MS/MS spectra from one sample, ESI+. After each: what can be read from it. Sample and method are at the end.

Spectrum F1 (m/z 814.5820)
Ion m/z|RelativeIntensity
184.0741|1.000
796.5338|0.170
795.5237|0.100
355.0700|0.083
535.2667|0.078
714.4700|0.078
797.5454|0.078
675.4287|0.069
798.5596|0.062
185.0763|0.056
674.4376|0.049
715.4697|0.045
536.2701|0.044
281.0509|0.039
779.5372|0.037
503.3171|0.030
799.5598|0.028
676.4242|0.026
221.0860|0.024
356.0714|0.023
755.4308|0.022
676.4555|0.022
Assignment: Likely siloxane background ion. A better scan would help confirm this. (p = 0.93). It comes off at 599 s.

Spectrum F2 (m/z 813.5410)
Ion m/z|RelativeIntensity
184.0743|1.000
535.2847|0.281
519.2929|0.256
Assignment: Likely siloxane background ion. A better scan would help confirm this. (p = 0.93). It comes off at 607 s.

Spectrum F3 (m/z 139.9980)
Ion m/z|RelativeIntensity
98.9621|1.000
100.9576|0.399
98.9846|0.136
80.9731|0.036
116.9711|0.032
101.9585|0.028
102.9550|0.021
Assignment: Likely inorganic or metal-containing ion. (p = 0.80). It comes off at 696 s.

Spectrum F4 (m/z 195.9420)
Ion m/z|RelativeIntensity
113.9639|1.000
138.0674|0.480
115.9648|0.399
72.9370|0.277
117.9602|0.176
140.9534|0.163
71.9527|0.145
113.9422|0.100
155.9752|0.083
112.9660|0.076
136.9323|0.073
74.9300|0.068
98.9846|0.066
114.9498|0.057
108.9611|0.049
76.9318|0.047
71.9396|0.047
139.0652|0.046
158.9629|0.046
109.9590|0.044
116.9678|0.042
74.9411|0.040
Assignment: Likely inorganic or metal-containing ion. (p = 0.80). It comes off at 699 s.

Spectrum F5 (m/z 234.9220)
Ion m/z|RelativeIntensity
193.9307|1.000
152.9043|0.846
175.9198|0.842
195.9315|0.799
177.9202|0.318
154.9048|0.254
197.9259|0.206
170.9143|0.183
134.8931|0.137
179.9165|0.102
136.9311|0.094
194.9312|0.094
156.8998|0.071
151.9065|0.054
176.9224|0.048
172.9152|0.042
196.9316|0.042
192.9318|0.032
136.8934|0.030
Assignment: Likely inorganic or metal-containing ion. (p = 0.80). It comes off at 700 s.

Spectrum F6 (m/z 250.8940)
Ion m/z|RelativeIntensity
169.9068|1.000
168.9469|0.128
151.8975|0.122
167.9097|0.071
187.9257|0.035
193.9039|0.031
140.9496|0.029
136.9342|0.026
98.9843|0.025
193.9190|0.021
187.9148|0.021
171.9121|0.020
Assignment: Likely inorganic or metal-containing ion. (p = 0.80). It comes off at 703 s.

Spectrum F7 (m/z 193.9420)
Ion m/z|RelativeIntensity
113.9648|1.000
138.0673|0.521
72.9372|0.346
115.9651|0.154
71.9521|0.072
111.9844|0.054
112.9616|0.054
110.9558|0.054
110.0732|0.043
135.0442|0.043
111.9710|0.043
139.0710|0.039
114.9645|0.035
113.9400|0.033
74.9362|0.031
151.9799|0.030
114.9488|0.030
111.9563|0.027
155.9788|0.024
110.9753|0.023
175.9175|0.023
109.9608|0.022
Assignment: Likely inorganic or metal-containing ion. (p = 0.80). It comes off at 705 s.

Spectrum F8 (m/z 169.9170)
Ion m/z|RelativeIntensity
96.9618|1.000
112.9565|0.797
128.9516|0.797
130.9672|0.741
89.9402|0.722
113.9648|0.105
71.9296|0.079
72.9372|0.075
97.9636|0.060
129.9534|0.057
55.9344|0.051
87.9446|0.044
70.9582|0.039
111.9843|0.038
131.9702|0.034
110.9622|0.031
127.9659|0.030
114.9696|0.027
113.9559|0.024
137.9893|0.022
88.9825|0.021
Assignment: Likely inorganic or metal-containing ion. (p = 0.80). It comes off at 714 s.

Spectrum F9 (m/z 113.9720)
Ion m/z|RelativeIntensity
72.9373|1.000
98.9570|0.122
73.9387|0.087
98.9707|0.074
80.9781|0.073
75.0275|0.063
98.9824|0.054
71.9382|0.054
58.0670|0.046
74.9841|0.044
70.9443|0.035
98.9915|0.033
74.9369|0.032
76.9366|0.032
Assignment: Likely inorganic or metal-containing ion. (p = 0.80). It comes off at 722 s.

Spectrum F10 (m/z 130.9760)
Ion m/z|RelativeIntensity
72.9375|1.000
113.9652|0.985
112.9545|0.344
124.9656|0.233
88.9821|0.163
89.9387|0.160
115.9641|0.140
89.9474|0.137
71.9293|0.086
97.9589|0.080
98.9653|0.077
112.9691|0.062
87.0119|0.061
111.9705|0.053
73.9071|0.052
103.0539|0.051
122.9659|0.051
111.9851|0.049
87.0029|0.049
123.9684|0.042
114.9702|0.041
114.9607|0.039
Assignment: Likely inorganic or metal-containing ion. (p = 0.80). It comes off at 733 s.

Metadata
Species: Camellia sinensis
Material: green tea
Project: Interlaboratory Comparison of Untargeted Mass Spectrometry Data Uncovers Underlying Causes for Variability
Tags: natural products, green tea, comparison
